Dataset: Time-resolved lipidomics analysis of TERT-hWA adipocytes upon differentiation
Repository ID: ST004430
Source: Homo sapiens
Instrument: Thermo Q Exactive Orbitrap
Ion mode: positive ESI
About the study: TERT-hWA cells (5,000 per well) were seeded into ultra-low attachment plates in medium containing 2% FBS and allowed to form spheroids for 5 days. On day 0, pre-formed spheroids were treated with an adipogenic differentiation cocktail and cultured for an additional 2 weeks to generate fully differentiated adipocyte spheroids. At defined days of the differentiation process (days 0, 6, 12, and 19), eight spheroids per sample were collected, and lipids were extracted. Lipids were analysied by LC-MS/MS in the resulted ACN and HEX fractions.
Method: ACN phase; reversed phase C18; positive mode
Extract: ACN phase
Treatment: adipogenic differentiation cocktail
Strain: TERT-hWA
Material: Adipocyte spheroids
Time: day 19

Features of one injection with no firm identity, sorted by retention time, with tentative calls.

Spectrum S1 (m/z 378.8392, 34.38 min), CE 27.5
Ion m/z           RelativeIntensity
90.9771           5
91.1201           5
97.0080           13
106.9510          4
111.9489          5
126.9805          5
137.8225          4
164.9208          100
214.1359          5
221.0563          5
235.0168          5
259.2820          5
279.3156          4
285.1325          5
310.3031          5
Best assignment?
Likely inorganic or metal-containing ion. This scan alone may not settle the call.

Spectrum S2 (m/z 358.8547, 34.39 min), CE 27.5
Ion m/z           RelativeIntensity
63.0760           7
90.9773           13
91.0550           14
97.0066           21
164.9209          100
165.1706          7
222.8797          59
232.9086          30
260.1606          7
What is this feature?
Likely inorganic or metal-containing ion. The spectrum may be mixed.

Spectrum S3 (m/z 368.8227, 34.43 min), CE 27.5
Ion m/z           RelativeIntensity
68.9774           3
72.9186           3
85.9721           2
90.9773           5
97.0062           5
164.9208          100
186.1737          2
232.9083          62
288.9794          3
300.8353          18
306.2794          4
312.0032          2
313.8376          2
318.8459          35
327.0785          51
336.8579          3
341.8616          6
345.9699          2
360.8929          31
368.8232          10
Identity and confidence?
Likely inorganic or metal-containing ion. The spectrum may be mixed.

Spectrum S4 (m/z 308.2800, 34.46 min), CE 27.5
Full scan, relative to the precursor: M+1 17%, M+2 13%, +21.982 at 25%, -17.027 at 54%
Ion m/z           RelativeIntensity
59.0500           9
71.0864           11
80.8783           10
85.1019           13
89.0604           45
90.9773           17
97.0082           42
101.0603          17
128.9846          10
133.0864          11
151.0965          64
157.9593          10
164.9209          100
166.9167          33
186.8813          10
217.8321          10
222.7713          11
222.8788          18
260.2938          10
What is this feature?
Ion formula probably C16H38NO4+. This spectrum alone may not be enough to confirm it. Some main peaks are unassigned, so the spectrum may be mixed.

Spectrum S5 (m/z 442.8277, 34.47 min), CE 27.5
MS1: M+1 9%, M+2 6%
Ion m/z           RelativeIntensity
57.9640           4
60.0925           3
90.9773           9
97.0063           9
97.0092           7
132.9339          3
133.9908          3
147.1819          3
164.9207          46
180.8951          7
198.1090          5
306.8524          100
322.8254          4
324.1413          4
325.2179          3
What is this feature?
Likely inorganic or metal-containing ion.

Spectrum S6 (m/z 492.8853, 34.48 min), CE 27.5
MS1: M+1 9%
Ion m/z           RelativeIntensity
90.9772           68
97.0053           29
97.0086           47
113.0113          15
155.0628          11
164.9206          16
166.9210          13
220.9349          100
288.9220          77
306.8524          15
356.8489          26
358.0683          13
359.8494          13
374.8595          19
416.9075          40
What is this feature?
Likely inorganic or metal-containing ion.

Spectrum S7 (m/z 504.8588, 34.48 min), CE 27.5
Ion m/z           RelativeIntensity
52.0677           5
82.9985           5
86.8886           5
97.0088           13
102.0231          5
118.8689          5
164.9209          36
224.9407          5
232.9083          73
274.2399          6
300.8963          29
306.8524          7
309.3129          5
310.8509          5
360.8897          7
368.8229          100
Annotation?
Likely inorganic or metal-containing ion. This scan alone may not settle the call. The spectrum may be mixed.

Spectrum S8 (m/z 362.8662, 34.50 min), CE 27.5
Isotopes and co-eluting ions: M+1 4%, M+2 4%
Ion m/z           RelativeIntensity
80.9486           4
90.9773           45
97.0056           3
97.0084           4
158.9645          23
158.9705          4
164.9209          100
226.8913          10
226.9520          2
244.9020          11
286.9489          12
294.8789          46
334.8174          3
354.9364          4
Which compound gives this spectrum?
Likely inorganic or metal-containing ion.

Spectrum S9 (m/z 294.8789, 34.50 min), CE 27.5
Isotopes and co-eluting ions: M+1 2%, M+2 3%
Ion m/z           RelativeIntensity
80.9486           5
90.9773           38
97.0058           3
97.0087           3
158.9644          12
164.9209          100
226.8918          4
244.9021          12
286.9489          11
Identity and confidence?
Likely inorganic or metal-containing ion.

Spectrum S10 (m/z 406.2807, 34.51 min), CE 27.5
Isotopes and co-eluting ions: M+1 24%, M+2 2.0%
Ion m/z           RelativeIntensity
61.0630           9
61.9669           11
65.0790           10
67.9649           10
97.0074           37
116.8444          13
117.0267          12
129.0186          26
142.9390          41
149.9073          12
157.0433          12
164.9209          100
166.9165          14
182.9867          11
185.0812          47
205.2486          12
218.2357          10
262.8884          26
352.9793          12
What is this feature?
Ion formula probably C20H40NO7+. This spectrum alone may not be enough to confirm it. Some main peaks are unassigned, so the spectrum may be mixed.

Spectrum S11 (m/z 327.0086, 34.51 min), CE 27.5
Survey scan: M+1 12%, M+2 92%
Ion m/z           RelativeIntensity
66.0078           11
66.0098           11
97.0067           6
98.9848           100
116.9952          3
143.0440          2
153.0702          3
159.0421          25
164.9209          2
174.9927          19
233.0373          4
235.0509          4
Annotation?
Ion formula probably C9H19Cl3O4P+.

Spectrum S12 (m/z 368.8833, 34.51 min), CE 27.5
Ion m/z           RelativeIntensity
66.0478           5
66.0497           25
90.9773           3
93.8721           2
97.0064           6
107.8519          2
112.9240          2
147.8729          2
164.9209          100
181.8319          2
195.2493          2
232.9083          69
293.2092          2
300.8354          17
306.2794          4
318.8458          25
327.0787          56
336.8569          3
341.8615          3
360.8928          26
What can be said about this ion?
Likely inorganic or metal-containing ion. The spectrum may be mixed.

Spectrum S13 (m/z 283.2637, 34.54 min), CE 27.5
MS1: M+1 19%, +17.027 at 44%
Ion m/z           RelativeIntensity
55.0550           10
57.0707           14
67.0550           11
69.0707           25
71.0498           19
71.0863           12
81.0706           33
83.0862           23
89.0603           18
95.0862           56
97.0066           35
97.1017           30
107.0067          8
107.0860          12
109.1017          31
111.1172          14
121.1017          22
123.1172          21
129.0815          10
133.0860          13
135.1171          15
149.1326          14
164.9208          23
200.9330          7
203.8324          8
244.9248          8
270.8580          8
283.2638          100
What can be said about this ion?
C18H35O2+; most likely C18H34O2 as [M+H]+. No structure assigned.

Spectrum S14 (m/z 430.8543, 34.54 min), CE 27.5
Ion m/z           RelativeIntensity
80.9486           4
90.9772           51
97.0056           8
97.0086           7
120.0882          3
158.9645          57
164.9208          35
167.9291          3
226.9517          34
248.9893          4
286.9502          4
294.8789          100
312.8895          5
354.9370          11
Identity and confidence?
Likely inorganic or metal-containing ion. The spectrum may be mixed.

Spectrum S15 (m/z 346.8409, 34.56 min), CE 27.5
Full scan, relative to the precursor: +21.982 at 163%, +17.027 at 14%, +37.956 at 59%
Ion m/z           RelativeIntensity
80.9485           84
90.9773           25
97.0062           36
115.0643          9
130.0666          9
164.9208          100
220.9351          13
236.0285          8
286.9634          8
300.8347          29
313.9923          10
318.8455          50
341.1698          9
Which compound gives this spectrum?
Likely inorganic or metal-containing ion.

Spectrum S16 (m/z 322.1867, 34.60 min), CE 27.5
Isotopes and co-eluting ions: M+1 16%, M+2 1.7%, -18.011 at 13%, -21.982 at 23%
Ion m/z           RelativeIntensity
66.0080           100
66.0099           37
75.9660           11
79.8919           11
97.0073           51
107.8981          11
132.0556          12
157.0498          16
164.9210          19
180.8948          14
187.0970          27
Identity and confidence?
Small ions: 132.0556 C7H6N3+. No confident formula. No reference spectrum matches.

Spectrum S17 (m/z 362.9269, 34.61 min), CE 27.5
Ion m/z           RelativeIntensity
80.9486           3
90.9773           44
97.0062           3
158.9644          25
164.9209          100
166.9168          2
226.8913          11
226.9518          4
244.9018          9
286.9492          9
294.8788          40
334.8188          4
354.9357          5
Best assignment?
Likely inorganic or metal-containing ion. The spectrum may be mixed.

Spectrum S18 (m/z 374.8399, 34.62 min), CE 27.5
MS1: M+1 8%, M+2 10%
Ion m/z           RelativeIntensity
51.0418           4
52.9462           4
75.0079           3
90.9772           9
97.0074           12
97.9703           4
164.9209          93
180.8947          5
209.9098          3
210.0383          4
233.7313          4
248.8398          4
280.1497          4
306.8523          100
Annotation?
Likely inorganic or metal-containing ion.

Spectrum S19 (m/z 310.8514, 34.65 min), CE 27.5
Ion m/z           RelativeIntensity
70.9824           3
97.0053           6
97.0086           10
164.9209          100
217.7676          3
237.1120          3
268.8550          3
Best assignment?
Likely inorganic or metal-containing ion. This scan alone may not settle the call.
